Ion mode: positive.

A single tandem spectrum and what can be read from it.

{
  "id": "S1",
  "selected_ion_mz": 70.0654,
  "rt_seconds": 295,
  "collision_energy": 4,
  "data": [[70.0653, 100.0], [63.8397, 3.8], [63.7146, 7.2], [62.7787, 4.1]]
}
Ion formula probably C4H8N+. Possibly formed in the source.
